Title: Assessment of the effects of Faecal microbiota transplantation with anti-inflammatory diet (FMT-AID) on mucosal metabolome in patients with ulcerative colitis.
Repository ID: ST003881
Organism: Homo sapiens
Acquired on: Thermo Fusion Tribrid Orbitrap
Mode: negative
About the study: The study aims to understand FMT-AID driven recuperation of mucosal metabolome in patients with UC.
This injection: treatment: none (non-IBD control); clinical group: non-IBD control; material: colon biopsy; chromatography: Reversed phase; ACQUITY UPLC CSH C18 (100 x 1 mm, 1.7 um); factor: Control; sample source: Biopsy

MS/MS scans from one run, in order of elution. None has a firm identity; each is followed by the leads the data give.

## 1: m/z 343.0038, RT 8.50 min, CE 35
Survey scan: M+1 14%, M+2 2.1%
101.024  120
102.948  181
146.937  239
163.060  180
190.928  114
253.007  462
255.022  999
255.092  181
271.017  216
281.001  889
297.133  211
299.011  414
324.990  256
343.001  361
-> Best ion formula, uncertain: C15H7N2O6S-.
Annotated peaks: 255.022 C13H7N2O2S- (C2O4 lost); 271.017 C13H7N2O3S- (C2O3 lost); 343.001 precursor

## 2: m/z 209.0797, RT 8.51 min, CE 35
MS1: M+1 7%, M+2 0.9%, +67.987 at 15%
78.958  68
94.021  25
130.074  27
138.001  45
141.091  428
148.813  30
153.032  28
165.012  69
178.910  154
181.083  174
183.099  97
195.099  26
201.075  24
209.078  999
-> Likely formula C9H16O4 ([M+Na-2H]-, ion C9H14NaO4-). Another ion of the same compound would help confirm this.
Annotated peaks: 141.091 C8H13O2- (CHNaO2 lost); 181.083 C8H14NaO3- (CO lost); 209.078 precursor

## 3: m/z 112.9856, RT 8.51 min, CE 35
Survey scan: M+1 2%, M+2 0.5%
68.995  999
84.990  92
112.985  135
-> [M-H]- of C2HF3O2; best candidate, uncertain: Trifluoroacetic acid, O=C(O)C(F)(F)F. Class: Carboxylic acids and derivatives.
Ranked candidates for C2HF3O2 [M-H]-: Trifluoroacetic acid, O=C(O)C(F)(F)F, p=60%; 2,2-difluoro-2-hydroxyacetyl fluoride, O=C(F)C(O)(F)F, p=15%; fluoro 2,2-difluoroacetate, O=C(OF)C(F)F, p=4%; other, p=21%
Annotated peaks: 68.995 CF3- (CO2 lost); 84.990 CF3O- (CO lost); 112.985 precursor

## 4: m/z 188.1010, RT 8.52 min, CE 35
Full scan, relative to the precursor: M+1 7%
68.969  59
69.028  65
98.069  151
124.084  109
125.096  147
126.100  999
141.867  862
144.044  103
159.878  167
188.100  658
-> Composition C9H15O4-; not identified further. What was isolated is the M+1 isotope of that ion.

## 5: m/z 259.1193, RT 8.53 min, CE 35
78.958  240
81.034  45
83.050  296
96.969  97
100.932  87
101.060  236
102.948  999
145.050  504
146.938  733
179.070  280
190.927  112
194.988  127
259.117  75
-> Likely formula C12H20O6 ([M-H]-, ion C12H19O6-). Much of the strong signal is not assigned to this ion. The spectrum may be mixed.

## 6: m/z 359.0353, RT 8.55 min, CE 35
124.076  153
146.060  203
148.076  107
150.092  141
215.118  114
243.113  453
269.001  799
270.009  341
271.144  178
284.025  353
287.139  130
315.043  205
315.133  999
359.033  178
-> No confident formula. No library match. The spectrum may be mixed.

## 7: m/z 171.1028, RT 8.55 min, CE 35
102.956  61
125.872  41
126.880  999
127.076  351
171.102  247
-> Composition C9H15O3-; not identified further. This scan alone may not settle the call. Much of the strong signal is not assigned to this ion. The spectrum may be mixed.

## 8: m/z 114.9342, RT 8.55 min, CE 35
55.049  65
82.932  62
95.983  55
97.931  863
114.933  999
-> Likely inorganic or metal-containing ion.
